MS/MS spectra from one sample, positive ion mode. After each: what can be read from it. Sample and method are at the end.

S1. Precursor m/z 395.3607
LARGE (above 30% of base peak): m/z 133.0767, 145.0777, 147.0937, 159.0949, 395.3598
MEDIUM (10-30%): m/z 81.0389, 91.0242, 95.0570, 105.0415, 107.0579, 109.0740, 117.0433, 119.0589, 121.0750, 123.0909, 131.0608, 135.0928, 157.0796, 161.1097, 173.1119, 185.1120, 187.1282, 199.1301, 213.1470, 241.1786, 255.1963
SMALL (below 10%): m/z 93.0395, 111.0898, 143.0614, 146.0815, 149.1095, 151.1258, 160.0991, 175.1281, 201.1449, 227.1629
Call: Small ions: 131.0608 C8H7N2+. Elutes at 6.8 min.

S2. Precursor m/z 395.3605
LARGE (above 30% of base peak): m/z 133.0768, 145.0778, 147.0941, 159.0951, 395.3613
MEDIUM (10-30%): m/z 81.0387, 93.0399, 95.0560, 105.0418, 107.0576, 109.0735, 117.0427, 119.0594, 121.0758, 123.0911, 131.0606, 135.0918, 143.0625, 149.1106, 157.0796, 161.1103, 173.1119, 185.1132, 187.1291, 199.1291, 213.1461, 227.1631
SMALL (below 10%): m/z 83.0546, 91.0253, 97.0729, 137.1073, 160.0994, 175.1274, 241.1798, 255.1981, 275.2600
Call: Small ions: 137.1073 C8H13N2+, 135.0918 C8H11N2+, 131.0606 C8H7N2+, 121.0758 C7H9N2+. Elutes at 6.8 min.

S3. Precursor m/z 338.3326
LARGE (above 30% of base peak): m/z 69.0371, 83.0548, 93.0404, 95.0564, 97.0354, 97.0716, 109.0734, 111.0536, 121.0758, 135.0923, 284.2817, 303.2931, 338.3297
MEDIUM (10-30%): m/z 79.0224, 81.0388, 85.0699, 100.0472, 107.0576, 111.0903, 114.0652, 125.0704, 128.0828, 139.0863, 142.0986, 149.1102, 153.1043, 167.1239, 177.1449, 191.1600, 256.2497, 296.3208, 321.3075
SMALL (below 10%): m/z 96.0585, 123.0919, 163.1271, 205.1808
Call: Neutral losses: C2H2O to 296.3208. Small ions: 123.0919 C7H11N2+, 121.0758 C7H9N2+. Elutes at 6.9 min.

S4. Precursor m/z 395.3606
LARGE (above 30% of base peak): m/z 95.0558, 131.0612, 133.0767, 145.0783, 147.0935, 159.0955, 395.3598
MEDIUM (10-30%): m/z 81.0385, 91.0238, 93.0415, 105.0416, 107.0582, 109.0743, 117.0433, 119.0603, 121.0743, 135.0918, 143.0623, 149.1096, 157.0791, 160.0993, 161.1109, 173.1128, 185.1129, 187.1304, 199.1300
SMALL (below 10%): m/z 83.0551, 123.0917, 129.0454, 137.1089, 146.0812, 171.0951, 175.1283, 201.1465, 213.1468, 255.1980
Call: Small ions: 135.0918 C8H11N2+, 123.0917 C7H11N2+, 119.0603 C7H7N2+. Elutes at 6.9 min.

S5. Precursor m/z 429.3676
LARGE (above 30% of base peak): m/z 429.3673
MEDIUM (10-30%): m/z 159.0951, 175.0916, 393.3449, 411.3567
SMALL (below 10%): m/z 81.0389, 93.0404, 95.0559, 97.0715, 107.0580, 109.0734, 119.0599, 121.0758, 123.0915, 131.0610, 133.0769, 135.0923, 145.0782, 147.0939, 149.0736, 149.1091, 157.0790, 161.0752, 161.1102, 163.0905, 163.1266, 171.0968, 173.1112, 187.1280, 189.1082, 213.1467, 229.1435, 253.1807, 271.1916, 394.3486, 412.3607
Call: Neutral losses: H2O to 411.3567, 2 H2O to 393.3449. Small ions: 123.0915 C7H11N2+, 121.0758 C7H9N2+. Elutes at 6.9 min.

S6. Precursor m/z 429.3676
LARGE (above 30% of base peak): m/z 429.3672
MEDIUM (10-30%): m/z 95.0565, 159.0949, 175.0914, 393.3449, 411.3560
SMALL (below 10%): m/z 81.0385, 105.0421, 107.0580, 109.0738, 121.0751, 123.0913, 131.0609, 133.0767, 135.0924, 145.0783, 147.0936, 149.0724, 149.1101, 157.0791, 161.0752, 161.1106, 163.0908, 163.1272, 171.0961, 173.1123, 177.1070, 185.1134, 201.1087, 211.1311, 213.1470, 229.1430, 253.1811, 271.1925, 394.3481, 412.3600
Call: Neutral losses: H2O to 411.3560, 2 H2O to 393.3449. Small ions: 123.0913 C7H11N2+. Elutes at 6.9 min.

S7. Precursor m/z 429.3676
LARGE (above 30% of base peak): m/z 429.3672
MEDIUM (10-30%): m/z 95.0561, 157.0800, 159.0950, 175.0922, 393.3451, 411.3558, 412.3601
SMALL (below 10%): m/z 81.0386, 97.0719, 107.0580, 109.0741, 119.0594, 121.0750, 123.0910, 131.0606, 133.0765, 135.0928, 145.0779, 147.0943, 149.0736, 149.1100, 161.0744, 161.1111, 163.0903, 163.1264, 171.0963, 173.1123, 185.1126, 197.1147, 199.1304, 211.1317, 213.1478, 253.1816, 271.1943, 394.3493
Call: Neutral losses: H2O to 411.3558, 2 H2O to 393.3451. Small ions: 133.0765 C8H9N2+, 131.0606 C8H7N2+. Elutes at 7.0 min.

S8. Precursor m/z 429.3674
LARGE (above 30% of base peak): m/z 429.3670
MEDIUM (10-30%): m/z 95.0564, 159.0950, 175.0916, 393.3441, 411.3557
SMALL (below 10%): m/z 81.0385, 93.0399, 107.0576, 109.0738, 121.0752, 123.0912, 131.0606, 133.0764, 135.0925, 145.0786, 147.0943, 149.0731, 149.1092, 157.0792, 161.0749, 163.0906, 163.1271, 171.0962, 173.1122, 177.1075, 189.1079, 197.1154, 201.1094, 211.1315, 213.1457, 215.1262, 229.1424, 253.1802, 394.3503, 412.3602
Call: Neutral losses: H2O to 411.3557. Small ions: 133.0764 C8H9N2+, 131.0606 C8H7N2+. Elutes at 7.0 min.

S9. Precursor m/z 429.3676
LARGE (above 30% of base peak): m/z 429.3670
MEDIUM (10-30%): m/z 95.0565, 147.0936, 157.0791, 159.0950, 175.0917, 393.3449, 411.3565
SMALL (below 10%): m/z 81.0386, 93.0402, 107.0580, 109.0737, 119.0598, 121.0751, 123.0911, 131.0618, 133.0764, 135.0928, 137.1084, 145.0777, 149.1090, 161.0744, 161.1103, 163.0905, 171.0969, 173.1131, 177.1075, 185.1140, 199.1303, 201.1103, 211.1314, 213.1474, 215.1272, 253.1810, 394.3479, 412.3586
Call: Neutral losses: H2O to 411.3565, 2 H2O to 393.3449. Small ions: 133.0764 C8H9N2+. Elutes at 7.0 min.

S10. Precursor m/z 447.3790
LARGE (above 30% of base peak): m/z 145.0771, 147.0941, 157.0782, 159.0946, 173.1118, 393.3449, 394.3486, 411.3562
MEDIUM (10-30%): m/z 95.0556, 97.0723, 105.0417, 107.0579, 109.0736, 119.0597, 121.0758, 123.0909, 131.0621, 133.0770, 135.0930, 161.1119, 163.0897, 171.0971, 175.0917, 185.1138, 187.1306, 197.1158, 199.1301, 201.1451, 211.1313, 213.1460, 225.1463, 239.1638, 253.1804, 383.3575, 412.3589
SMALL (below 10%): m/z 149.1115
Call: Neutral losses: 2 H2O to 411.3562. Small ions: 121.0758 C7H9N2+. Elutes at 7.0 min.

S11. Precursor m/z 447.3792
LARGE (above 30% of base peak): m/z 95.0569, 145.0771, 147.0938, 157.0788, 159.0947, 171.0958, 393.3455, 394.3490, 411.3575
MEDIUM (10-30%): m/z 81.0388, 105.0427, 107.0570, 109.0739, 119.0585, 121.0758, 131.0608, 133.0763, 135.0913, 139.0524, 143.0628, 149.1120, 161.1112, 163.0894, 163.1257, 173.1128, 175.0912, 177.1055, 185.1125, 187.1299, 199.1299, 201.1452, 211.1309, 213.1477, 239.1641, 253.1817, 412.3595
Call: Neutral losses: 2 H2O to 411.3575, 3 H2O to 393.3455. Small ions: 135.0913 C8H11N2+, 133.0763 C8H9N2+, 131.0608 C8H7N2+, 121.0758 C7H9N2+. Elutes at 7.1 min.

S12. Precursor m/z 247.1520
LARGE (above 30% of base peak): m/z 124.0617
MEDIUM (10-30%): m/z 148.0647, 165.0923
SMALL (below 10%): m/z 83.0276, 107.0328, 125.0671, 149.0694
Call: No confident match or formula. Elutes at 7.2 min.

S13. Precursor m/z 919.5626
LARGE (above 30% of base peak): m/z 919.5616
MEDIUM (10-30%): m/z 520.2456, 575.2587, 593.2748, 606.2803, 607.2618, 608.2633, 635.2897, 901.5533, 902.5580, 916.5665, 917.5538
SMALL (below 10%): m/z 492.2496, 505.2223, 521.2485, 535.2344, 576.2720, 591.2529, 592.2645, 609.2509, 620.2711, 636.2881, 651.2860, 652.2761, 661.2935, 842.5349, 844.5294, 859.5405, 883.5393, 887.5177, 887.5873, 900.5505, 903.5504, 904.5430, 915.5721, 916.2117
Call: Neutral losses: 2 H2O to 883.5393, C2H4O2 to 859.5405, C2H5NO2 to 844.5294. Elutes at 7.4 min.

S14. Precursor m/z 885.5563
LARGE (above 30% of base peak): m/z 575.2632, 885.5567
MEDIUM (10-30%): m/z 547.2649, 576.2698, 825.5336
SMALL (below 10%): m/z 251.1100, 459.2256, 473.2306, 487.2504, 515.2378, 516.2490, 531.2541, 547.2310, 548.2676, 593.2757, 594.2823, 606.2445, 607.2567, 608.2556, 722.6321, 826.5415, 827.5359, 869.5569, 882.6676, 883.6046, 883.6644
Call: Ion formula probably C55H73N4O6+. A better scan would help confirm this. Elutes at 7.7 min.

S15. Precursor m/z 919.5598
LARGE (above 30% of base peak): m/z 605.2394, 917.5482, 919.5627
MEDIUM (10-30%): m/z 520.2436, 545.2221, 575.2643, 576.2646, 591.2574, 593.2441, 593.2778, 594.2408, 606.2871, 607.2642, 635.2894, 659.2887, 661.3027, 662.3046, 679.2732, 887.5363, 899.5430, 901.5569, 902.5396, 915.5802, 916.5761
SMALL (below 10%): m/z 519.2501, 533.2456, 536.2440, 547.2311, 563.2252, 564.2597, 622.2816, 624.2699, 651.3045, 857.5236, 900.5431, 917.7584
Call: Ion formula probably C42H76N10NaO11+. Elutes at 7.7 min.
Assigned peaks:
519.2501 = C17H36N8NaO9+
545.2221 = C24H34N4NaO9+
563.2252 = C27H35N2O11+
564.2597 = C19H39N7NaO11+
591.2574 = C19H38N9NaO11+•
594.2408 = C26H36N5O11+
605.2394 = C22H34N10NaO9+
624.2699 = C23H39N9NaO10+
635.2894 = C28H44N4NaO11+
659.2887 = C30H44N4NaO11+
661.3027 = C26H42N10NaO9+
919.5627 = C42H76N10NaO11+ precursor
Candidates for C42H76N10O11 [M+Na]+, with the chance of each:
Fusaricidin B, CC1NC(=O)C(CCC(N)=O)NC(=O)C(C(C)O)NC(=O)C(C(C)C)NC(=O)C(C(C)C)NC(=O)C(NC(=O)CC(O)CCCCCCCCCCCCNC(=N)N)C(C)OC1=O (22%)
none of these (78%)

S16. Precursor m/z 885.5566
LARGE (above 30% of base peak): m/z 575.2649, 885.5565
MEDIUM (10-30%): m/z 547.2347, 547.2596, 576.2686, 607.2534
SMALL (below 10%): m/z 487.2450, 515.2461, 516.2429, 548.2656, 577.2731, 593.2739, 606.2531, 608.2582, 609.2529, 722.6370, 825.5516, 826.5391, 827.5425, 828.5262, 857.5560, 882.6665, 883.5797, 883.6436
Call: Ion formula probably C55H73N4O6+. A better scan would help confirm this. Elutes at 7.7 min.
Assigned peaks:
547.2347 = C33H31N4O4+
547.2596 = C35H35N2O4+
575.2649 = C35H35N4O4+
607.2534 = C35H35N4O6+
857.5560 = C54H73N4O5+ (CO lost)
885.5565 = C55H73N4O6+ precursor
Candidates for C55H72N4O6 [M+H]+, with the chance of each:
C=CC1=C(C)C2=NC1=CC1=NC(=C(CC)C1=CO)C=c1[nH]c3c(c1C)C(=O)C(C(=O)OC)C=3C1=NC(=C2)C(C)C1CCC(=O)OCC=C(C)CCCC(C)CCCC(C)CCCC(C)C (23%)
C=CC1=C(C)C2=NC1=CC1=NC(=CC3=NC4=C(C5=NC(=C2)C(C)C5CCC(=O)OCC=C(C)CCCC(C)CCCC(C)CCCC(C)C)C(O)(C(=O)OC)C(=O)C4=C3C)C(CC)=C1C (4%)
none of these (73%)

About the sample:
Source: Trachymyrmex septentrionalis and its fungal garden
Mass spectrometer: impact HD
Extract: dichloromethane:methanol 2:1
Latitude and longitude as deposited: 34.69 N, 78.62 W
Material: fungus garden
Project: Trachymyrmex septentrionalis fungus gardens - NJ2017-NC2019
